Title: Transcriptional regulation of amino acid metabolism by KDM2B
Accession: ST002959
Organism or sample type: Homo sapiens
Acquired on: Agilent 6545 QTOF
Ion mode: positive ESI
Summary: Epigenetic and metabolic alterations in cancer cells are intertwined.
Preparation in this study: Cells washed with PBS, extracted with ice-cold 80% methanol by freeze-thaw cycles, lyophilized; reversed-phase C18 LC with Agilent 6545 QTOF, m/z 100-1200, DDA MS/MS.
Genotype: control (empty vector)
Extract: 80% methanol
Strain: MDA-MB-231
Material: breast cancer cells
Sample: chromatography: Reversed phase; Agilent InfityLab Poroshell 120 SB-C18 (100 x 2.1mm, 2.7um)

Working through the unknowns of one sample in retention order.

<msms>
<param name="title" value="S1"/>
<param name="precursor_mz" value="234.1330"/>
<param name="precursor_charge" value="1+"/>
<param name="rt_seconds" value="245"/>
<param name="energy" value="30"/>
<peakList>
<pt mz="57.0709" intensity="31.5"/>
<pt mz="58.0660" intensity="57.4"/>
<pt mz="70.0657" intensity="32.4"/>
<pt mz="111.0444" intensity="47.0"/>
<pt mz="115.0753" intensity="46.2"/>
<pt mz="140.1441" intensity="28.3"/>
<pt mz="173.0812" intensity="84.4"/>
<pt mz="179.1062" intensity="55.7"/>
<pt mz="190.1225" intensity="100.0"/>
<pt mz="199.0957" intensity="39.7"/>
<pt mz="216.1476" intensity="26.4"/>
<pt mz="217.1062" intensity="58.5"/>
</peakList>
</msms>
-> The ion is C10H20NO5+. Confidence 0.90.
Peak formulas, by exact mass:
57.0709 C4H9+
58.0660 C3H8N+
70.0657 C4H8N+
111.0444 C6H7O2+
115.0753 C6H11O2+
173.0812 C8H13O4+ (loss of C2H7NO)

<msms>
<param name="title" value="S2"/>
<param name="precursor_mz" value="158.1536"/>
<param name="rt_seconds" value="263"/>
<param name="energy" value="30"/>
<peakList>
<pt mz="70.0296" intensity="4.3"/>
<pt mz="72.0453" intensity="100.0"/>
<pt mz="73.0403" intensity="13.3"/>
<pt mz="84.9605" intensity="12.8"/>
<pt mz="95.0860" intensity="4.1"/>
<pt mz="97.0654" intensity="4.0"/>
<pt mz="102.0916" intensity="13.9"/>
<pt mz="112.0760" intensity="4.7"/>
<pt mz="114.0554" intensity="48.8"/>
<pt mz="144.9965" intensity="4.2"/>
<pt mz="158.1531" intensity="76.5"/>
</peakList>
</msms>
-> C9H20NO+; most likely C9H19NO as [M+H]+. No structure assigned. Confidence 0.86.
Peak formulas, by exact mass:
72.0453 C3H6NO+ (loss of C6H14)
95.0860 C7H11+ (loss of C2H9NO)
102.0916 C5H12NO+ (loss of C4H8)
158.1531 C9H20NO+ precursor

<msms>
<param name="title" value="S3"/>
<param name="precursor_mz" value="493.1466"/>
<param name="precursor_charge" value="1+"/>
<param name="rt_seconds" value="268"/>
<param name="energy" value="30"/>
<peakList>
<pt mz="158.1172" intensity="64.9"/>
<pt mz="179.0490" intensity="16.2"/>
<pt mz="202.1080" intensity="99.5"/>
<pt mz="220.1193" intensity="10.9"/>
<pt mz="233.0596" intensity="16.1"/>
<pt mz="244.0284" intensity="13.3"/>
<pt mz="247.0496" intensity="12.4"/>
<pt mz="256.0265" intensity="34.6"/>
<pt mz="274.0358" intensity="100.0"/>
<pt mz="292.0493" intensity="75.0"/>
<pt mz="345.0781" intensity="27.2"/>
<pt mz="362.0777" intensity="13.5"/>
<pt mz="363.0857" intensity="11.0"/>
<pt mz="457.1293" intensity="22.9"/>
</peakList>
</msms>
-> Precursor loses 2 H2O to 457.1293. Formula: undetermined. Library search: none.

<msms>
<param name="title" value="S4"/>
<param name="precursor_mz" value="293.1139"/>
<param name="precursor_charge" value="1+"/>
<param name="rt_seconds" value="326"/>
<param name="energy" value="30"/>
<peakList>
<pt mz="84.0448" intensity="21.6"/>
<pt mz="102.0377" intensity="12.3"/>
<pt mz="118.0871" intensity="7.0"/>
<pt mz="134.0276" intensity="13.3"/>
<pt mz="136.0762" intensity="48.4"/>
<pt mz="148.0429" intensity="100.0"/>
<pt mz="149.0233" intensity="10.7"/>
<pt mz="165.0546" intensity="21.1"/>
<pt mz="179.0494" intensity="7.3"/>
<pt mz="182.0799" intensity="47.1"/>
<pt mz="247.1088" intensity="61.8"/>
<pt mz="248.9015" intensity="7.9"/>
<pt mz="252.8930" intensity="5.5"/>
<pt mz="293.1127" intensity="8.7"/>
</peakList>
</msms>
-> By mass alone: 136.0762 C8H10NO+, 118.0871 C5H12NO2+, 84.0448 C4H6NO+. Often a marker: 136.0762 (tyrosine immonium), 84.0448 (glutamate or glutamine fragment); isomers are possible. Formula: undetermined. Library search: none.

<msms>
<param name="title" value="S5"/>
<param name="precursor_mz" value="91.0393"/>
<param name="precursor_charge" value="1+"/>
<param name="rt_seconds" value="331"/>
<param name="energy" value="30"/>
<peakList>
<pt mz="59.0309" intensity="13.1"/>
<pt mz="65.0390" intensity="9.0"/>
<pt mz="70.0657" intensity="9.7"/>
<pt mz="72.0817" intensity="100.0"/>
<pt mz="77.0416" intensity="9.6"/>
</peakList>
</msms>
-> Formula: undetermined. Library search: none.

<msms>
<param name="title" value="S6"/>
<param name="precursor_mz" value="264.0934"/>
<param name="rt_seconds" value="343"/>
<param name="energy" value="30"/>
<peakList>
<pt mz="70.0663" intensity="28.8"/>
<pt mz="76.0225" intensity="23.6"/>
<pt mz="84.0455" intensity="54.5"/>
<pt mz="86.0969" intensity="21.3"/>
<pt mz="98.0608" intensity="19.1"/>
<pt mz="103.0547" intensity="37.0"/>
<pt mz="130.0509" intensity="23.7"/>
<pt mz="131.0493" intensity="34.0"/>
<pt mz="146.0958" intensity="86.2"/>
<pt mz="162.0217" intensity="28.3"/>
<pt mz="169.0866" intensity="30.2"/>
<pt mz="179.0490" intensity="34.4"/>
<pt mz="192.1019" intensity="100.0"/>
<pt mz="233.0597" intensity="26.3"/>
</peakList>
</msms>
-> Formula: undetermined. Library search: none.

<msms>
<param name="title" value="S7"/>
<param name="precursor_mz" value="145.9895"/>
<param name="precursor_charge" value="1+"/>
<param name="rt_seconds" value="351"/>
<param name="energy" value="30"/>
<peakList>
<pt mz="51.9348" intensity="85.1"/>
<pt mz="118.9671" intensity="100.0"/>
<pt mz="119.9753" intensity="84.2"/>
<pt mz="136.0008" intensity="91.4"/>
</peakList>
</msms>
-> Reads as inorganic or metal-containing ion. Confidence 0.65.

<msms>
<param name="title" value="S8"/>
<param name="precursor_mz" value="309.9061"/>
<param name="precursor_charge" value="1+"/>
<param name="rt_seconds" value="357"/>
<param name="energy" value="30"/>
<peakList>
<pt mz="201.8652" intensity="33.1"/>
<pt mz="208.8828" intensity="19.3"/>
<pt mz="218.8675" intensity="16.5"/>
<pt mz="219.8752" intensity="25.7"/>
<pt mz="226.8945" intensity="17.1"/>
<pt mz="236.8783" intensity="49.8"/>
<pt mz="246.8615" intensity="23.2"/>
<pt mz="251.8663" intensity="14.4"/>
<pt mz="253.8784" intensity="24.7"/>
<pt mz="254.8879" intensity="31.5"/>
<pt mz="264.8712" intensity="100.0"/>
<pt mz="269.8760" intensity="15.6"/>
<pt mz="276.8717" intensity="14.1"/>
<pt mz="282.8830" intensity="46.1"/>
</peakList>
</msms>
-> Reads as inorganic or metal-containing ion. Confidence 0.80.

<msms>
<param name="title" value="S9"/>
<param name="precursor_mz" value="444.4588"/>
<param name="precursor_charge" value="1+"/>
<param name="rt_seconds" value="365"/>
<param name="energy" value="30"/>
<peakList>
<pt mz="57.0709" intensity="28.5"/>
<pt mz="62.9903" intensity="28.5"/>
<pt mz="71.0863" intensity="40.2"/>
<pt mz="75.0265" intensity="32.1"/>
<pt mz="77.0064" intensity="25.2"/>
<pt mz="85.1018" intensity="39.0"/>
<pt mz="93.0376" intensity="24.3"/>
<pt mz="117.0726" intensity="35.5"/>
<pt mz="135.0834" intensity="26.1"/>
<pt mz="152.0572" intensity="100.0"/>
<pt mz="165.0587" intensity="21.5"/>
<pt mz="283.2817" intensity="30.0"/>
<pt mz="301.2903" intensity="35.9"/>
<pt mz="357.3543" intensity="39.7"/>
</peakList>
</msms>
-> By mass alone: 85.1018 C6H13+, 71.0863 C5H11+. Formula: undetermined. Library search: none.

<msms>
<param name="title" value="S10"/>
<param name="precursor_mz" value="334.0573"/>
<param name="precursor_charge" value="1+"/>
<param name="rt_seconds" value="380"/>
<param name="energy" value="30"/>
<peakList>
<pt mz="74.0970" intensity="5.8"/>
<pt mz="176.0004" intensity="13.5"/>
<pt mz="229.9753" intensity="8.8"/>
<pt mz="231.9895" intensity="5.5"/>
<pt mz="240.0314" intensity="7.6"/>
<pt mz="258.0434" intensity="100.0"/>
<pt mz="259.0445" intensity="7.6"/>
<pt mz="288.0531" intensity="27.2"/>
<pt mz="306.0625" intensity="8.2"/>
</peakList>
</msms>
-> Precursor loses CH2O2 to 288.0531. By mass alone: 74.0970 C4H12N+. Tentative formulas, best first: C10H19NNaO6P2+, score 0.13. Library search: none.

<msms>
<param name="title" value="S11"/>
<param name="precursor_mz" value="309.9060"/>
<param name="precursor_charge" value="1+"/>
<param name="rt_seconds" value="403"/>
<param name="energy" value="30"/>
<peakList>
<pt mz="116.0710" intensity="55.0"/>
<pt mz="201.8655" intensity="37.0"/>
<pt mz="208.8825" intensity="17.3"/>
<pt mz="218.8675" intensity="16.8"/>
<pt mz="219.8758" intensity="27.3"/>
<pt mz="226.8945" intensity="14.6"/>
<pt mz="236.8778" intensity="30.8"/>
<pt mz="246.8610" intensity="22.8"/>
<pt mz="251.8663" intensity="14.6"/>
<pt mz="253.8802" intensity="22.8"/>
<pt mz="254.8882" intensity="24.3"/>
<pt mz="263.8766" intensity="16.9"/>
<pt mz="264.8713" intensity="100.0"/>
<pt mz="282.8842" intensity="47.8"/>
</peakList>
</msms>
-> Reads as inorganic or metal-containing ion. Confidence 0.80.

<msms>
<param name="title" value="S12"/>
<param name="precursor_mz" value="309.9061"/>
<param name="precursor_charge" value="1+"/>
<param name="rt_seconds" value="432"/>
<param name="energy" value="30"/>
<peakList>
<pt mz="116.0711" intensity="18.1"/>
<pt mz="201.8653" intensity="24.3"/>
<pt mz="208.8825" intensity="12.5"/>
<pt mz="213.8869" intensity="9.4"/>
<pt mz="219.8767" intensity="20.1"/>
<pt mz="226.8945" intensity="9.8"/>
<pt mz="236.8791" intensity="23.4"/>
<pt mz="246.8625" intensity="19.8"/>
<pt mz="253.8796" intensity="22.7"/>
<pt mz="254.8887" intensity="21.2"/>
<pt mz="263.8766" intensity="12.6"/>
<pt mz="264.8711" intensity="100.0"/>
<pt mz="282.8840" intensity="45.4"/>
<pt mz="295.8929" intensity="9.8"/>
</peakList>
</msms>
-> Reads as inorganic or metal-containing ion. Confidence 0.80.

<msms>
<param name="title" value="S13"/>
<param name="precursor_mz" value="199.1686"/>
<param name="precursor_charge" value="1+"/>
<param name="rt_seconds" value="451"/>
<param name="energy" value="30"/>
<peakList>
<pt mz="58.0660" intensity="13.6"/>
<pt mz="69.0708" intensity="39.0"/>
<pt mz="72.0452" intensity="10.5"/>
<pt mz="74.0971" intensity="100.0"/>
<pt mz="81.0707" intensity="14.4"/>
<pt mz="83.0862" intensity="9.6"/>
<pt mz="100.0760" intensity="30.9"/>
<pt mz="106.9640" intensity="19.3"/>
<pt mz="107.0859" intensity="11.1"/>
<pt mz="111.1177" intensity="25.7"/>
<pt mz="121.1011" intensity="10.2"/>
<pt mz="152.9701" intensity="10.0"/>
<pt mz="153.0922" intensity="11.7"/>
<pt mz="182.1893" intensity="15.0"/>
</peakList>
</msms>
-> The ion is C12H23O2+. A better scan would help confirm this. Much of the strong signal is not assigned to this ion.

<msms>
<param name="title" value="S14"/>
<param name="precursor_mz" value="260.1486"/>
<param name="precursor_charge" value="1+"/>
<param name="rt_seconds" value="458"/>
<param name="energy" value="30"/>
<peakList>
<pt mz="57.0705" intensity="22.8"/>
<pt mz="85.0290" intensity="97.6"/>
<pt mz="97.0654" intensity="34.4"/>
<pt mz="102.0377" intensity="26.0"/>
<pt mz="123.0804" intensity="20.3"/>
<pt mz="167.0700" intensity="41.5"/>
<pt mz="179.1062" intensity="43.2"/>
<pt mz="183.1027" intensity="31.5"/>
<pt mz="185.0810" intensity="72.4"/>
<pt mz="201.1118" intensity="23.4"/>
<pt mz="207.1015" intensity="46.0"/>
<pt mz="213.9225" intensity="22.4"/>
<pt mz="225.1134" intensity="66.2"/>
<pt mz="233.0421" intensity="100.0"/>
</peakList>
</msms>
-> C12H22NO5+; most likely C12H18O5 as [M+NH4]+. No structure assigned. Confidence 0.98.
Peak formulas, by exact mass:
57.0705 C4H9+
85.0290 C4H5O2+
97.0654 C6H9O+
123.0804 C8H11O+
167.0700 C9H11O3+ (loss of C3H11NO2)
183.1027 C10H15O3+ (loss of C2H7NO2)
185.0810 C9H13O4+ (loss of C3H9NO)
207.1015 C12H15O3+ (loss of 2 H2O + NH3)
225.1134 C12H17O4+ (loss of H2O + NH3)

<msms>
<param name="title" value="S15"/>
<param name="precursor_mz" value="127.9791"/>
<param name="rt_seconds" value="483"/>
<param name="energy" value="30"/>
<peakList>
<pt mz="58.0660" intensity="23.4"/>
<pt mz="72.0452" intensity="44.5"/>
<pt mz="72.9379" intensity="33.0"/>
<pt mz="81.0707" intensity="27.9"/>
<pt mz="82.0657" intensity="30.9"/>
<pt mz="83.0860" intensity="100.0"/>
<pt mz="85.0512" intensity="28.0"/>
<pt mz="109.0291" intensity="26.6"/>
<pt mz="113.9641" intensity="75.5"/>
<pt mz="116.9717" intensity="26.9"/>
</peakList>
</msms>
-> Reads as inorganic or metal-containing ion. A better scan would help confirm this. Confidence 0.78.

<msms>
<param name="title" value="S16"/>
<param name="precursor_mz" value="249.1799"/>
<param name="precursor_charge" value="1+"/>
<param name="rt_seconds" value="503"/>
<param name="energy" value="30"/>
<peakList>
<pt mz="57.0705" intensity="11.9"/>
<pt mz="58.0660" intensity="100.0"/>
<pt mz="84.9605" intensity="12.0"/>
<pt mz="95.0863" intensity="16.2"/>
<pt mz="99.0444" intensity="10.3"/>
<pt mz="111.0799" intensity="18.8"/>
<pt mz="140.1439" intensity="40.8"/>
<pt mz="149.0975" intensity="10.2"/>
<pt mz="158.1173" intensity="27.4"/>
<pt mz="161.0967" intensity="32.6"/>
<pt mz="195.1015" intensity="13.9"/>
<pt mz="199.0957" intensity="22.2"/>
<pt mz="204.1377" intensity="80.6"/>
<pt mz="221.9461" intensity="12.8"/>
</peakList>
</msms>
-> Ion formula probably C11H25N2O4+. Another ion of the same compound would help confirm this. Confidence 0.65.
Peak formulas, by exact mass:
57.0705 C4H9+
58.0660 C3H8N+
95.0863 C7H11+
99.0444 C5H7O2+
111.0799 C7H11O+
140.1439 C9H18N+
149.0975 C10H13O+
158.1173 C8H16NO2+ (loss of C3H9NO2)

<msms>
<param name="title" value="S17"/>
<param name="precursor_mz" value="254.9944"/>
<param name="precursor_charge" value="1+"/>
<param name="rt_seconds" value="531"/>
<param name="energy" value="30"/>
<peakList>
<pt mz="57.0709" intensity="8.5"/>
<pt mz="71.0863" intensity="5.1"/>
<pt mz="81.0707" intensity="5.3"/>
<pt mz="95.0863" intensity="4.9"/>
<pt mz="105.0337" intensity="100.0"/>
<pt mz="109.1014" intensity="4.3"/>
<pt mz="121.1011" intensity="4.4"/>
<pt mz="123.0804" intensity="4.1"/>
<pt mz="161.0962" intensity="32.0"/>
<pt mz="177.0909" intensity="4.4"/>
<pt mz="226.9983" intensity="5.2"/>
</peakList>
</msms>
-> Formula: undetermined. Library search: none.

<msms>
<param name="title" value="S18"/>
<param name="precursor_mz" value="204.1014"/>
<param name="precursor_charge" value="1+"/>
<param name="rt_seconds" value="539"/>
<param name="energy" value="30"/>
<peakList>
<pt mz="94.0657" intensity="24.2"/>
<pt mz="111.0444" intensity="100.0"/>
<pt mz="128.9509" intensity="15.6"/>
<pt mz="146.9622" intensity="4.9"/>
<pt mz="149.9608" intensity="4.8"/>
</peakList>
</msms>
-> Ion formula probably C12H14NO2+. This spectrum alone may not be enough to confirm it. Confidence 0.83.
Peak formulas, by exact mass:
94.0657 C6H8N+
111.0444 C6H7O2+ (loss of C6H7N)
Structure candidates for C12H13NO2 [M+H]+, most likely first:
[5-(anilinomethyl)furan-2-yl]methanol, OCc1ccc(CNc2ccccc2)o1 0.13
none of these 0.87

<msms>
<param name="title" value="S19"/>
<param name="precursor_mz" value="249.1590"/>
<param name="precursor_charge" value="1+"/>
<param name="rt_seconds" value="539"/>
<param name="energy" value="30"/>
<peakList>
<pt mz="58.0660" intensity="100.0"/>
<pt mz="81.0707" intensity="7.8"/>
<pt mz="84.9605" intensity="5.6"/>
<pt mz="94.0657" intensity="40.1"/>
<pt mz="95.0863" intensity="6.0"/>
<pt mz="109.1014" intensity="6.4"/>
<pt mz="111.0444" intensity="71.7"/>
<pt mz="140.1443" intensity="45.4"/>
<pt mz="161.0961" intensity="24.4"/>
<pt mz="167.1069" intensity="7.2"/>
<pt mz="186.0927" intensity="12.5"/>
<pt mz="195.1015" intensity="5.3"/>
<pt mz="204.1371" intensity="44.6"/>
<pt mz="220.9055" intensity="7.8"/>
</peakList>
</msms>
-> By mass alone: 140.1443 C9H18N+, 111.0444 C6H7O2+, 109.1014 C8H13+, 95.0863 C7H11+, 94.0657 C6H8N+, 81.0707 C6H9+. Formula: undetermined. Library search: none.

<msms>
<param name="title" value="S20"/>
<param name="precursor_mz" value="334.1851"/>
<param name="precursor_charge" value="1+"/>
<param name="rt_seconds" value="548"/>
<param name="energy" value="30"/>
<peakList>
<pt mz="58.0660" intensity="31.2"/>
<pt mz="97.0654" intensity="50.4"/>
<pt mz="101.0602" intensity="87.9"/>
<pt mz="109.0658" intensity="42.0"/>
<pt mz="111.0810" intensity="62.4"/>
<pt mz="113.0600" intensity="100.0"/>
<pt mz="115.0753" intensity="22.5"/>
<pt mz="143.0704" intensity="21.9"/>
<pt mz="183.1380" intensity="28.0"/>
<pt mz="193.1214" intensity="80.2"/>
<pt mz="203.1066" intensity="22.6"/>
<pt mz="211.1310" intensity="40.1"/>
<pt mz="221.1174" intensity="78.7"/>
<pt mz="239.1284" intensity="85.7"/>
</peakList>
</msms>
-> Ion formula probably C15H28NO7+. Confidence 0.79.
Peak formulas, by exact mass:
58.0660 C3H8N+
97.0654 C6H9O+
101.0602 C5H9O2+
109.0658 C7H9O+
111.0810 C7H11O+
113.0600 C6H9O2+
115.0753 C6H11O2+
143.0704 C7H11O3+
183.1380 C11H19O2+
203.1066 C13H15O2+
221.1174 C13H17O3+
239.1284 C13H19O4+ (loss of C2H9NO3)

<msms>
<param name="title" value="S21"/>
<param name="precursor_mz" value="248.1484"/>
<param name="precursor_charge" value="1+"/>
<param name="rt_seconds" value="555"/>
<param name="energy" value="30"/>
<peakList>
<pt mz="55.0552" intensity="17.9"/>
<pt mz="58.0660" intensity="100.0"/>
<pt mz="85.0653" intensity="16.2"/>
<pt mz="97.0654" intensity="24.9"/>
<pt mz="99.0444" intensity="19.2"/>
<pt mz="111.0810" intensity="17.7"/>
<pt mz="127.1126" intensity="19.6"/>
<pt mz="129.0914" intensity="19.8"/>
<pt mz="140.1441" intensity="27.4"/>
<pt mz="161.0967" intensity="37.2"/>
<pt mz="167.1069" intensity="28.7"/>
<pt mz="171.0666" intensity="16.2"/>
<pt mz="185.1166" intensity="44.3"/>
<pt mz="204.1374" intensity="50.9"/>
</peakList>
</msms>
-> Ion formula probably C11H22NO5+. This spectrum alone may not be enough to confirm it. Confidence 0.78.
Peak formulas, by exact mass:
55.0552 C4H7+
85.0653 C5H9O+
97.0654 C6H9O+
99.0444 C5H7O2+
111.0810 C7H11O+
127.1126 C8H15O+
129.0914 C7H13O2+
167.1069 C10H15O2+ (loss of CH7NO3)
171.0666 C8H11O4+ (loss of C3H11NO)

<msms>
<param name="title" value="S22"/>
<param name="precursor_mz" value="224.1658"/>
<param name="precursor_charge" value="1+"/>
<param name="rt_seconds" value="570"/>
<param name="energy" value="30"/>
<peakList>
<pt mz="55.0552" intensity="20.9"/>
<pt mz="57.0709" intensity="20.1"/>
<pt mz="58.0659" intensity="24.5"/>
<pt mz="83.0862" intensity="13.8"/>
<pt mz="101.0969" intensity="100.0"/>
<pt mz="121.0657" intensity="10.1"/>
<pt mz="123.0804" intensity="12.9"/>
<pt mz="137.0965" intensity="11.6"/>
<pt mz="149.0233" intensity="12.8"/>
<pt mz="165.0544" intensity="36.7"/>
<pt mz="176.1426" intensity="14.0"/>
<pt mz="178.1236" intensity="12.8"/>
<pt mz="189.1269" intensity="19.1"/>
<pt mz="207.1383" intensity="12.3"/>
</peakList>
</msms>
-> By mass alone: 137.0965 C9H13O+, 121.0657 C8H9O+, 101.0969 C6H13O+, 83.0862 C6H11+, 58.0659 C3H8N+. Formula: undetermined. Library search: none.

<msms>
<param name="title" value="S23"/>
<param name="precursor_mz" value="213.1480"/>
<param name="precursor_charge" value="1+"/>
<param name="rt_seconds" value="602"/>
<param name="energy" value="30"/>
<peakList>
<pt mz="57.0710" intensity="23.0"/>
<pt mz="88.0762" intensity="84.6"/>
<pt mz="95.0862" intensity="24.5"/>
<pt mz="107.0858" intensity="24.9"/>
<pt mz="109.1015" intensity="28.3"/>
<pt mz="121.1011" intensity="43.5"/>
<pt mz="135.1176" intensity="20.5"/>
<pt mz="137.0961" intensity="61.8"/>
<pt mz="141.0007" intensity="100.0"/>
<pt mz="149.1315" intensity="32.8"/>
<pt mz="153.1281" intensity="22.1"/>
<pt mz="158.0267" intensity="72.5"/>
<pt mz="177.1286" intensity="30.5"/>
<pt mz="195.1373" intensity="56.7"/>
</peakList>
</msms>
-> The ion is C12H21O3+. Confidence 0.98.
Peak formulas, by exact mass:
57.0710 C4H9+
95.0862 C7H11+
107.0858 C8H11+
109.1015 C8H13+
121.1011 C9H13+ (loss of C3H8O3)
135.1176 C10H15+ (loss of C2H6O3)
137.0961 C9H13O+ (loss of C3H8O2)
153.1281 C10H17O+ (loss of C2H4O2)
177.1286 C12H17O+ (loss of 2 H2O)

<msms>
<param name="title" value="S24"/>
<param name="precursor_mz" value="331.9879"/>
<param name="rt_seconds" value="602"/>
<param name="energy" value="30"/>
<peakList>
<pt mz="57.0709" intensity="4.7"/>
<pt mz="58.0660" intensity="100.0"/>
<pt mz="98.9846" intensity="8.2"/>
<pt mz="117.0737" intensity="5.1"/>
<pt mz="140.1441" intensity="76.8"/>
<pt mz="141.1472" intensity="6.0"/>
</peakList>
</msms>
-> By mass alone: 58.0660 C3H8N+. Formula: undetermined. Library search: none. The spectrum may be mixed.

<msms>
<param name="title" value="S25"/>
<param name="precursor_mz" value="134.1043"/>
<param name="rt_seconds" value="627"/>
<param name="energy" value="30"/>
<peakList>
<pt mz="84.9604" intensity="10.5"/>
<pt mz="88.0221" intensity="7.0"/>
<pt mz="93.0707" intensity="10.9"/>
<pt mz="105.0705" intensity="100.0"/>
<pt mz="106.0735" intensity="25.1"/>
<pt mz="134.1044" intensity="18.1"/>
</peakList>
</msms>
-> The ion is C10H13+. The selected precursor is its M+1 isotope peak. Confidence 0.97.

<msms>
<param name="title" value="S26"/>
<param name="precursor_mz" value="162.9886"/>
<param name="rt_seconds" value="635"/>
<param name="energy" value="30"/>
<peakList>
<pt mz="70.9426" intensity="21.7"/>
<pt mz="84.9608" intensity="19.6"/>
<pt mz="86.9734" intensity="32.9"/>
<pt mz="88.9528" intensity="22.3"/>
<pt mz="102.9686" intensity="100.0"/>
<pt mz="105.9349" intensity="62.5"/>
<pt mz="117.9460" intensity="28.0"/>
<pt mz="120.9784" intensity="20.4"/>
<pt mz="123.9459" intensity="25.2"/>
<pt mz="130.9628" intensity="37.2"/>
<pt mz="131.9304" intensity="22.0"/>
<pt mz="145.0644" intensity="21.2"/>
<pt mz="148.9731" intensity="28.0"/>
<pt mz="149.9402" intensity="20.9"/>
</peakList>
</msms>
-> Reads as inorganic or metal-containing ion. Confidence 0.80.

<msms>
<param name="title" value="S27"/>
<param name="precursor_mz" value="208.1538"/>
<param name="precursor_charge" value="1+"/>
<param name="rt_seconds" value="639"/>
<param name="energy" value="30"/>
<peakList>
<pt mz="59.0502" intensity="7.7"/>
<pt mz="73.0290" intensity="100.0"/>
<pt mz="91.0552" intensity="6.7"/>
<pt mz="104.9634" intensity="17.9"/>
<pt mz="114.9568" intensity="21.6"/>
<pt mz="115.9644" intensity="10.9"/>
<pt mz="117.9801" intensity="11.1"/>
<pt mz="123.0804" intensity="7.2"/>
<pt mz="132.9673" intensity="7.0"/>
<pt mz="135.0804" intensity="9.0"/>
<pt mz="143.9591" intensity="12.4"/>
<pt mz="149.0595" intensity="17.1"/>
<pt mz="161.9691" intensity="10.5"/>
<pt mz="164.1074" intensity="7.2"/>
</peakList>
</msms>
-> Ion formula probably C9H22NO4+.

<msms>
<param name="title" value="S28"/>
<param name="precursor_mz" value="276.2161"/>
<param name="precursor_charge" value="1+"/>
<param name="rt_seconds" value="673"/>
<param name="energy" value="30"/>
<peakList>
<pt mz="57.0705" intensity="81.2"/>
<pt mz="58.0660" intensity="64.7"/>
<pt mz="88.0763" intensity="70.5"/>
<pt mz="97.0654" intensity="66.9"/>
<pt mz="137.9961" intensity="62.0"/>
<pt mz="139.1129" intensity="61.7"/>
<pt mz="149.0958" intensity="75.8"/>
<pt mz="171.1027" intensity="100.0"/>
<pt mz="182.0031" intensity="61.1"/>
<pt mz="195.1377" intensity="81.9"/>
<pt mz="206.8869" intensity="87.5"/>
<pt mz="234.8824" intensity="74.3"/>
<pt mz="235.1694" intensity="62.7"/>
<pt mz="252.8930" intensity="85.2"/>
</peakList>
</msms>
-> Ion formula probably C14H30NO4+. A better scan would help confirm this.

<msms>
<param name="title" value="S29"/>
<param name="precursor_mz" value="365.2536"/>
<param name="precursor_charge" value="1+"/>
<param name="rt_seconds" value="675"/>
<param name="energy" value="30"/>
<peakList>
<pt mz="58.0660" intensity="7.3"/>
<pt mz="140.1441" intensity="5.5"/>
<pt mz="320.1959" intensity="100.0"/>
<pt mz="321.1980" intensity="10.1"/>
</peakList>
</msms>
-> By mass alone: 140.1441 C9H18N+, 58.0660 C3H8N+. Formula: undetermined. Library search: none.
